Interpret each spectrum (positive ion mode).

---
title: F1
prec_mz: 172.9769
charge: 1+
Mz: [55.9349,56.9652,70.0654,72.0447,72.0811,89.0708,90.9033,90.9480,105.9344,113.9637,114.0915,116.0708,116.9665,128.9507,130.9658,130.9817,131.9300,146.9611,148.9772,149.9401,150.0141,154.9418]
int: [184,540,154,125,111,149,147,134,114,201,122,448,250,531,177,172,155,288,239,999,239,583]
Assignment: Likely inorganic or metal-containing ion. Elutes at 0.3 min.

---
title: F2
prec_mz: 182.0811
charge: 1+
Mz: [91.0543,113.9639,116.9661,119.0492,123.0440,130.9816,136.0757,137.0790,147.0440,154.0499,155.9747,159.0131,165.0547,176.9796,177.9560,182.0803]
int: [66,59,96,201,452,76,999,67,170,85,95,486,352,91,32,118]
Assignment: [M+H]+ of C9H11NO3, probably Tyrosine, NC(Cc1ccc(O)cc1)C(=O)O. Class: Carboxylic acids and derivatives. Elutes at 0.3 min.
Annotated peaks: 182.0803 precursor | 165.0547 C9H9O3+ | 154.0499 C7H8NO3+ | 147.0440 C9H7O2+ | 136.0757 C8H10NO+ tyrosine immonium | 123.0440 C7H7O2+ | 119.0492 C8H7O+ | 91.0543 C7H7+ benzyl/tropylium
Candidates for C9H11NO3 [M+H]+, with the chance of each: Tyrosine, NC(Cc1ccc(O)cc1)C(=O)O, p=0.86 | none of these, p=0.14

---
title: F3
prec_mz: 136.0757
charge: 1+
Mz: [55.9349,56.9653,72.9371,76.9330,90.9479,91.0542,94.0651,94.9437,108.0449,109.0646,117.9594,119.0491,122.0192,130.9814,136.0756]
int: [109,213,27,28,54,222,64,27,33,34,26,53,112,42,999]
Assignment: Composition C8H10NO+; not identified further. May be an in-source fragment. Elutes at 0.4 min.

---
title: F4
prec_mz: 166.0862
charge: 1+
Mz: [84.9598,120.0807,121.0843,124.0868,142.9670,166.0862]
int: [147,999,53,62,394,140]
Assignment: Likely formula C9H11NO2 ([M+H]+, ion C9H12NO2+). This scan alone may not settle the call. Elutes at 0.5 min.
Annotated peaks: 166.0862 precursor | 120.0807 C8H10N+
Candidates for C9H11NO2 [M+H]+, with the chance of each: Phenylalanine, NC(Cc1ccccc1)C(=O)O, p=0.13 | none of these, p=0.87

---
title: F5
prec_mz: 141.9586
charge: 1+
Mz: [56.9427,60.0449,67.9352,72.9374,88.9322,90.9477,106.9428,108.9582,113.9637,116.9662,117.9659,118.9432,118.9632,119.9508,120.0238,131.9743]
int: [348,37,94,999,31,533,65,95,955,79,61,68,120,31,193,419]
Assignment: Likely inorganic or metal-containing ion. Elutes at 0.5 min.

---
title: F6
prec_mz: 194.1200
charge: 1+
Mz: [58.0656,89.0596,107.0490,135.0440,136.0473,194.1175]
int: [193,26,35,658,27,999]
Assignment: Likely formula C11H15NO2 ([M+H]+, ion C11H16NO2+). Elutes at 0.6 min.
Annotated peaks: 194.1175 precursor | 135.0440 C8H7O2+ | 107.0490 C7H7O+ | 58.0656 C3H8N+
Candidates for C11H15NO2 [M+H]+, with the chance of each: Butyl 4-aminobenzoate, CCCCOC(=O)c1ccc(N)cc1, p=0.30 | pentyl pyridine-4-carboxylate, CCCCCOC(=O)c1ccncc1, p=0.07 | none of these, p=0.63

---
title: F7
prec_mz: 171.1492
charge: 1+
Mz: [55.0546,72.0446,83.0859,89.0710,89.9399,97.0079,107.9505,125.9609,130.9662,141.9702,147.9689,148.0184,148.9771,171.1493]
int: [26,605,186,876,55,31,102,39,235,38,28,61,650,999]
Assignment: Tentatively 3-Cyclohexyl-1,1-dimethylurea, CN(C)C(=O)NC1CCCCC1 (C9H18N2O, [M+H]+). Elutes at 0.6 min.
Annotated peaks: 171.1493 precursor | 89.0710 C3H9N2O+ | 83.0859 C6H11+ | 72.0446 C3H6NO+
Candidates for C9H18N2O [M+H]+, with the chance of each: 3-Cyclohexyl-1,1-dimethylurea, CN(C)C(=O)NC1CCCCC1, p=0.59 | none of these, p=0.41

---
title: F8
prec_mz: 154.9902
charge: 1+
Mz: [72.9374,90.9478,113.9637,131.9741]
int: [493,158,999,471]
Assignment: Likely inorganic or metal-containing ion. Elutes at 0.6 min.

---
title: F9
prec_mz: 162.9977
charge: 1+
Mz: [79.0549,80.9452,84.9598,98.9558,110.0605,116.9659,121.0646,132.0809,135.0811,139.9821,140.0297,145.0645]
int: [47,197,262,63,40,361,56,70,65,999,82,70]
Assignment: Likely inorganic or metal-containing ion. Elutes at 0.6 min.

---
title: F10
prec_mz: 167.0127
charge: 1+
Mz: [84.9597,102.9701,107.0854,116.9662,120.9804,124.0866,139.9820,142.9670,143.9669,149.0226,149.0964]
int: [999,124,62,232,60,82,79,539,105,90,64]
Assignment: Likely inorganic or metal-containing ion. This scan alone may not settle the call. Elutes at 0.6 min.

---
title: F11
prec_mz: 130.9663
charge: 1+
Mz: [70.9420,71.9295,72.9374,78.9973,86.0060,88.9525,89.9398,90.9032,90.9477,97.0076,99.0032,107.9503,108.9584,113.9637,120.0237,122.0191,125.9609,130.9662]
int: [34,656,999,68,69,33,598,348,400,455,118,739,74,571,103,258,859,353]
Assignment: Reads as iron adduct ion (FeC2H5NO2+). Elutes at 0.6 min.

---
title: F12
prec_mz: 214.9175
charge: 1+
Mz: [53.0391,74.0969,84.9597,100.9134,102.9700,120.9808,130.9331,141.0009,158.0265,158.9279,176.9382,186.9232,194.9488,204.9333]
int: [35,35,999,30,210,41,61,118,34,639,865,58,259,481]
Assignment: Likely inorganic or metal-containing ion. Elutes at 0.6 min.

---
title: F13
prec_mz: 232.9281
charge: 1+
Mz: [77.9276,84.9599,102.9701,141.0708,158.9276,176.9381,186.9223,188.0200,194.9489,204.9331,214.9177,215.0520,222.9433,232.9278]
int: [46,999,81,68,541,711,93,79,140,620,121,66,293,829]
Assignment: Likely inorganic or metal-containing ion. Elutes at 0.7 min.

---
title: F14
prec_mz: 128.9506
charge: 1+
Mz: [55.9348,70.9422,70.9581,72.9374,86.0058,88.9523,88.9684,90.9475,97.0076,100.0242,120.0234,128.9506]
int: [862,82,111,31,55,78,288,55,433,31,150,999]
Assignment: Likely inorganic or metal-containing ion. Elutes at 0.7 min.

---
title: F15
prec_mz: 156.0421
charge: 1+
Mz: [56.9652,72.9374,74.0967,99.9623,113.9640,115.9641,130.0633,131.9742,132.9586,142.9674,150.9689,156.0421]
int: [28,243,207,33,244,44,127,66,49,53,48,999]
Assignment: Ion formula probably C8H7NNaO+. This ion alone may not settle the call. Elutes at 0.8 min.

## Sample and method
Acquired on: Q Exactive
Study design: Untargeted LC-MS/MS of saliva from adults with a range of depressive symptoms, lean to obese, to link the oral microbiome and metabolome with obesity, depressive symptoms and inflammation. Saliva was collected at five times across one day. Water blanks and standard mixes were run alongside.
Run type: blank
Project: SEED - Saliva Dataset
Keywords: saliva, human, SEED
MassIVE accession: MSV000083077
